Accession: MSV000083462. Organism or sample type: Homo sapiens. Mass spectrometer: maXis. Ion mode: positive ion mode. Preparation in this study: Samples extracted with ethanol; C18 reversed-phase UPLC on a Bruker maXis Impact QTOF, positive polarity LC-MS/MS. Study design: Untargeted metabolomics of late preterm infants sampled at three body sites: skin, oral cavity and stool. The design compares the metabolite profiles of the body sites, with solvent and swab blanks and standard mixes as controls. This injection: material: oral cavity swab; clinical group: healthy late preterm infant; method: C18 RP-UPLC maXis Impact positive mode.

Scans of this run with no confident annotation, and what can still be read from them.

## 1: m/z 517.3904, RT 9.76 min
strong (>30%): 233.117 235.132 517.389 [C30H54NaO5+ (precursor)]
medium (5-30%): 231.104 234.123 236.137 261.149 515.369
weak (<5%): 121.104 151.112 233.073 251.126 [C12H20NaO4+] 259.128
ID: Likely formula C30H54O5 ([M+Na]+, ion C30H54NaO5+). A better scan would help confirm this.

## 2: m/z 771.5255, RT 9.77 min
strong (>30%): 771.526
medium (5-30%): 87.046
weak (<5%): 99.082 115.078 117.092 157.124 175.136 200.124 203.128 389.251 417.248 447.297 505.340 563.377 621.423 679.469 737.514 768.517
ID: By mass alone: 115.078 C6H11O2+, 87.046 C4H7O2+. No formula scored well. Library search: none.

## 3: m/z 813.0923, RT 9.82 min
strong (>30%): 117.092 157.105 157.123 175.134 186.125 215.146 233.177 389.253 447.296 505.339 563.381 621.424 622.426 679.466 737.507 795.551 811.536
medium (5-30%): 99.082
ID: No formula scored well. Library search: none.

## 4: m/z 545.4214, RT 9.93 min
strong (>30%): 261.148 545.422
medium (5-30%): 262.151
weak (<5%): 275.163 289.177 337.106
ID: Likely formula C32H58O5 ([M+Na]+, ion C32H58NaO5+).
Possible structures for C32H58O5 [M+Na]+ (probability): CCCCCCCCCCCCCCCCCC(=O)OC1CCC(C)C23OC(C)C(CC(O)C12C)C3O (in silico), p=4%; CCCCCCCCCCCCCCCCCC(=O)OC1CCC(O)C2CC(=O)OC(C)CCCCC12 (in silico), p=3%; CCCCCCCCCCCCCCCCCOC1OC2OC3(C)CCC4C(C)CCC(C1C)C24OO3 (in silico), p=3%; other, p=90%

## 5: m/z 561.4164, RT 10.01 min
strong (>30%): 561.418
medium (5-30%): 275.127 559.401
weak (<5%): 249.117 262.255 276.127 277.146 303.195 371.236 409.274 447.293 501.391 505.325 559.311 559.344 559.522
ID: Tentative composition C34H57O6+.

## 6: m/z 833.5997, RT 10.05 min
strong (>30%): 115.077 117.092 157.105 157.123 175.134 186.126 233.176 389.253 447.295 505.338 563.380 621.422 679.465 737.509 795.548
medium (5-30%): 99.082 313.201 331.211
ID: No formula scored well. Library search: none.

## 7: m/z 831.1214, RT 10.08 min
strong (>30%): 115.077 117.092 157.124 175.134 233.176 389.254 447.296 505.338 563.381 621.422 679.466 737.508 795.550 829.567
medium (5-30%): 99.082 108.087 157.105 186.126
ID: No formula scored well. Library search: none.

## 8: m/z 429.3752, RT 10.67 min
strong (>30%): 165.092 [C10H13O2+]
medium (5-30%): 135.083 136.090 163.113 [C11H15O+] 164.084 166.094 175.114 [C12H15O+] 177.090 [C11H13O2+] 191.107 [C12H15O2+] 201.127 [C14H17O+] 205.123 [C13H17O2+] 219.139 [C14H19O2+] 427.346 429.377 [C29H49O2+ (precursor)]
weak (<5%): 147.118 [C11H15+] 174.132 384.361 427.309
ID: Likely formula C29H48O2 ([M+H]+, ion C29H49O2+). Likely class: Prenol lipids.
Possible structures for C29H48O2 [M+H]+ (probability): C=C(C)CCCC(C)CCCC(C)CCCC1(C)CCc2c(C)c(O)c(C)c(C)c2O1, p=30%; C=C(C)C(CCC(C)CCCC(C)C)CCC1(C)CCc2c(C)c(O)c(C)c(C)c2O1, p=3%; other, p=67%

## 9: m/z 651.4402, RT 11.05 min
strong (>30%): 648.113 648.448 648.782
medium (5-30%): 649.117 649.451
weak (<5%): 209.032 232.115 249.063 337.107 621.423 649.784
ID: Tentative composition C35H65NaO7P+. Another ion of the same compound would help confirm this. Some main peaks are unassigned, so the spectrum may be mixed.

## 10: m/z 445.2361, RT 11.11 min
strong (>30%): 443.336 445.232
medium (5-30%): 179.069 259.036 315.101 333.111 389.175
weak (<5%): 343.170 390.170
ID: Tentative composition C20H39NaO7P+.

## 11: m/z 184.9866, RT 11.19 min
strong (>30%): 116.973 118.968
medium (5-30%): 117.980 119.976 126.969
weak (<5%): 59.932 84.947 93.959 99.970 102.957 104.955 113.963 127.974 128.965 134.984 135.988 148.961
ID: Likely inorganic or metal-containing ion.

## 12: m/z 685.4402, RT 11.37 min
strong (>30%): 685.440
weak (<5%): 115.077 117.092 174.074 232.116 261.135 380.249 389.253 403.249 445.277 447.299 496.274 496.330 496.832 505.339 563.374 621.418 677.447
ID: Tentative composition C42H63NaO4P+. Another ion of the same compound would help confirm this.

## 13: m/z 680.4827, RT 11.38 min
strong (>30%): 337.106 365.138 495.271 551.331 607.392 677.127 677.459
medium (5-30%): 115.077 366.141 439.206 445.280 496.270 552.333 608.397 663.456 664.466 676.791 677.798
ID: Tentative composition C42H67NO4P+. A better scan would help confirm this.

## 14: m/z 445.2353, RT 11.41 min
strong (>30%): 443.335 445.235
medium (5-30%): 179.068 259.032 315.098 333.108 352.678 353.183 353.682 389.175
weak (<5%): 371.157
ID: Tentative composition C20H39NaO7P+.

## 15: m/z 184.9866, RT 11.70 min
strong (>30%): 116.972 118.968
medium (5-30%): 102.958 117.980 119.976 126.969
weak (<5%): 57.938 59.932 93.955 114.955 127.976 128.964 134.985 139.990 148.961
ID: Likely inorganic or metal-containing ion.

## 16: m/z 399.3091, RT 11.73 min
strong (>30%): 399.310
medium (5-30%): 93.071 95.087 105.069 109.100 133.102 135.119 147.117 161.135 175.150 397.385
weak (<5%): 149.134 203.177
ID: Tentative formulas, best first: C23H43O5+ 0.62; C30H39+ 0.10. Top candidate: [M+H]+ of C23H42O5. If C23H43O5+: assigned ions: 175.150 C13H19+, 161.135 C12H17+, 149.134 C11H17+, 147.117 C11H15+, 135.119 C10H15+, 133.102 C10H13+, 109.100 C8H13+, 105.069 C8H9+, 95.087 C7H11+, 93.071 C7H9+. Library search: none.

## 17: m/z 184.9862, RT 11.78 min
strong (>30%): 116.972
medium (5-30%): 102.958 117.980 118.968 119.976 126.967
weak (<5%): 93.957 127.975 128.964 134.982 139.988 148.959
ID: Likely inorganic or metal-containing ion.

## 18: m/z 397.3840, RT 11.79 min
strong (>30%): 81.074 95.086 [C7H11+] 105.071 [C8H9+] 115.969 119.085 [C9H11+] 147.117 [C11H15+] 161.134 [C12H17+] 175.150 [C13H19+] 337.105 379.317
ID: The ion is C29H49+. A better scan would help confirm this.

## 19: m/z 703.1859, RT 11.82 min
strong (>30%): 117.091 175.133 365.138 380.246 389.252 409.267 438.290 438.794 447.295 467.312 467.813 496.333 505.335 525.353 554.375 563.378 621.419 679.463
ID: No formula scored well. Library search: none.

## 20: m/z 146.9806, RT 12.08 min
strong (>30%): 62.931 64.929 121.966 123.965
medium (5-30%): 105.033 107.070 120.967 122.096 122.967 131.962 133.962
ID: Likely inorganic or metal-containing ion.

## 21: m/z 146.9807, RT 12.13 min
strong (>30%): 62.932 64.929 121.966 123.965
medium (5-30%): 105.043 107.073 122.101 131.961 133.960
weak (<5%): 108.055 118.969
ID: Likely inorganic or metal-containing ion.

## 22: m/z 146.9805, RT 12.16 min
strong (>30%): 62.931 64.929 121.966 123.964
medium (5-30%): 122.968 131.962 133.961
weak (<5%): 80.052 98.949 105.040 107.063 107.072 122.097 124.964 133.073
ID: Likely inorganic or metal-containing ion.

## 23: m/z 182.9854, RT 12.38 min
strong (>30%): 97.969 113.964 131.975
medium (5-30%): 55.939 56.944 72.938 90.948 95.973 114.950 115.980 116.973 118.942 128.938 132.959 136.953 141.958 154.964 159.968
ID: Likely inorganic or metal-containing ion.

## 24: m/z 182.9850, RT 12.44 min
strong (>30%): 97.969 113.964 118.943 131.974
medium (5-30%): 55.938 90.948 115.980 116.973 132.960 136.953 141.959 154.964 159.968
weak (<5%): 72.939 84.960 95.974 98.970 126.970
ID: Likely inorganic or metal-containing ion.

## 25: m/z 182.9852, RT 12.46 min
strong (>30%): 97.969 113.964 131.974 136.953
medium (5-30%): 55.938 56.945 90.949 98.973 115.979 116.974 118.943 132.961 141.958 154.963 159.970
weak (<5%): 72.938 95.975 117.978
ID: Likely inorganic or metal-containing ion.
